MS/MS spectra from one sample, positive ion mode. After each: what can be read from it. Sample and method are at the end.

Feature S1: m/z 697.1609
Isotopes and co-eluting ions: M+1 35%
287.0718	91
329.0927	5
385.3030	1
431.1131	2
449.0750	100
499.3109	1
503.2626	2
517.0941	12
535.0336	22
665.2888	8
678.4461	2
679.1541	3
Tentative formulas, best first: C34H30N2NaO13+ (score 0.16, explains 81%). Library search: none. Retention 2329 s. Energy setting: 35.

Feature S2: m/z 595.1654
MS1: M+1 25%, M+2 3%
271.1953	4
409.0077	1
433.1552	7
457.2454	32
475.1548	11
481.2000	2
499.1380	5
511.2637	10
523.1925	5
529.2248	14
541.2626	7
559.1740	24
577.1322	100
Ion formula probably C27H31O15+. This scan alone may not settle the call. Some main peaks are unassigned, so the spectrum may be mixed. Retention 2266 s. Energy setting: 35.

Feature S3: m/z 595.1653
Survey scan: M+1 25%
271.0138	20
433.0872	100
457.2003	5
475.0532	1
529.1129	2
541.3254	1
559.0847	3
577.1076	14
Ion formula C27H31O15+; adduct and structure open. This scan alone may not settle the call. Some main peaks are unassigned, so the spectrum may be mixed. Retention 2344 s. Energy setting: 35.

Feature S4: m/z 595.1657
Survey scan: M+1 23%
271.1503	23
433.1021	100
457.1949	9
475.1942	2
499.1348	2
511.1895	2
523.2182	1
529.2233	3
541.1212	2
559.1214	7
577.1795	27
Ion formula C27H31O15+; adduct and structure open. This scan alone may not settle the call. Some main peaks are unassigned, so the spectrum may be mixed. Retention 2348 s. Energy setting: 35.

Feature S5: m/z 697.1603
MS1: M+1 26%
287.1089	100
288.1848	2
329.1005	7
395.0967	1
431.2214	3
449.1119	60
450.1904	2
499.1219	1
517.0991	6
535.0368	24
Tentative formulas, best first: C24H34N4O18P+ (score 0.19, explains 100%). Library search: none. Retention 2291 s. Energy setting: 35.

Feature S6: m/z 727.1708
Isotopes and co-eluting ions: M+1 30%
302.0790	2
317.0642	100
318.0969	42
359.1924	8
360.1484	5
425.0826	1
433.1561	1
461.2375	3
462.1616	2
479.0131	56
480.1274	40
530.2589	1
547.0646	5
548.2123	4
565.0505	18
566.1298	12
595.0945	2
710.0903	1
Tentative formulas, best first: C25H36N4O19P+ (score 0.12, explains 96%). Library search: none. Retention 2314 s. Energy setting: 35.

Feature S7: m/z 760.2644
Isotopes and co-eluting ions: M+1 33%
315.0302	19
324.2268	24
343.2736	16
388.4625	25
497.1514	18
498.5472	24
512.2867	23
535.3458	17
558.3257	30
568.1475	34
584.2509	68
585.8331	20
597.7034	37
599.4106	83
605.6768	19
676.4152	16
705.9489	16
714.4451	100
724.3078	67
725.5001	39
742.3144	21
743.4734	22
Ion formula probably C33H46NO19+. Some main peaks are unassigned, so the spectrum may be mixed. Retention 2291 s. Energy setting: 35.

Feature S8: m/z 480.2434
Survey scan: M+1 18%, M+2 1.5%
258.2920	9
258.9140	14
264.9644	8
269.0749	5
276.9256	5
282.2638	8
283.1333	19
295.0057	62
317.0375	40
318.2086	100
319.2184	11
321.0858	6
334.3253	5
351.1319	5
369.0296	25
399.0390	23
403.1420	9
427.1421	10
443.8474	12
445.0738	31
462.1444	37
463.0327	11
Ion formula probably C21H38NO11+. This scan alone may not settle the call. Some main peaks are unassigned, so the spectrum may be mixed. Retention 2263 s. Energy setting: 35.

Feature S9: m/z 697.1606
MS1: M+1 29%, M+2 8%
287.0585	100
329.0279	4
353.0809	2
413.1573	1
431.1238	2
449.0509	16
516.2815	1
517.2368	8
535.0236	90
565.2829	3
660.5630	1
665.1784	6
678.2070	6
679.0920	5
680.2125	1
Tentative formulas, best first: C22H39N2O19P2+ (score 0.18, explains 78%). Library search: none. Retention 2361 s. Energy setting: 35.

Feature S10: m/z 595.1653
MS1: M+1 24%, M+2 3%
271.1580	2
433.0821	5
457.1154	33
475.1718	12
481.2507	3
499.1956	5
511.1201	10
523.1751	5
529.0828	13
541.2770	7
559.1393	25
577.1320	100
Ion formula probably C27H31O15+. This scan alone may not settle the call. Some main peaks are unassigned, so the spectrum may be mixed. Retention 2265 s. Energy setting: 35.

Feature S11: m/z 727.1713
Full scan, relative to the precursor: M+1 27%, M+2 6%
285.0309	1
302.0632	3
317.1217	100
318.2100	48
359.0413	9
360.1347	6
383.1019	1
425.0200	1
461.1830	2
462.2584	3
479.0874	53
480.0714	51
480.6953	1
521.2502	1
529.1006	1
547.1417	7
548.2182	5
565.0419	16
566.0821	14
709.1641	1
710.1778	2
Tentative formulas, best first: C23H41N2O20P2+ (score 0.26, explains 96%). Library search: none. Retention 2338 s. Energy setting: 35.

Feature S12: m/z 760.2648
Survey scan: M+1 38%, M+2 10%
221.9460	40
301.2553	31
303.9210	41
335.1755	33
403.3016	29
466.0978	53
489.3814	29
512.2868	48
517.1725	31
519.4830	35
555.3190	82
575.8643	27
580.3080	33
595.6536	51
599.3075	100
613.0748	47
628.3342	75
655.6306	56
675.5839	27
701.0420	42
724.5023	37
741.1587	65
Ion formula probably C33H46NO19+. This scan alone may not settle the call. Some main peaks are unassigned, so the spectrum may be mixed. Retention 2289 s. Energy setting: 35.

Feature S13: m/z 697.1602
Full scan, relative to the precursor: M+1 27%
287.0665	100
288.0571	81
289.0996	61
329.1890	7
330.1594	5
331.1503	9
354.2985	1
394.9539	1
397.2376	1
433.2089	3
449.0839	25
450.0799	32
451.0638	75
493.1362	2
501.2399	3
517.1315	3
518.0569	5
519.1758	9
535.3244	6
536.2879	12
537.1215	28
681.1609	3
Tentative formulas, best first: C24H34N4O18P+ (score 0.31, explains 88%). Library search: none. Retention 2295 s. Energy setting: 35.

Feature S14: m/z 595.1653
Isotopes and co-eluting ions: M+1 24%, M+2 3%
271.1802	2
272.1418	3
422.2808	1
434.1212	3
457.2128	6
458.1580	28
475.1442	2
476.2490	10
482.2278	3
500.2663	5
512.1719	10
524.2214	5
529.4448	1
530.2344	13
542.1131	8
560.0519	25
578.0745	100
Ion formula probably C27H31O15+. This scan alone may not settle the call. Some main peaks are unassigned, so the spectrum may be mixed. Retention 2266 s. Energy setting: 35.

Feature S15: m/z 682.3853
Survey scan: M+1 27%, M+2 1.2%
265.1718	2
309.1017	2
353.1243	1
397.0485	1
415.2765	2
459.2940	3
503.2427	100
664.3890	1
Tentative formulas, best first: C32H62NO10P2+ (score 0.15, explains 89%). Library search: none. Retention 2309 s. Energy setting: 35.

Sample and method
Listed for the study as a whole: Petroselinum crispum, blank sample
Mass spectrometer: LTQ-FT (Thermo Fisher Scientific)
Run details: treatment: greenhouse grown, 34S labeled; organism: Petroselinum crispum; tissue: shoot; cultivar: Paramount
Study: LC-MS analysis of parsley
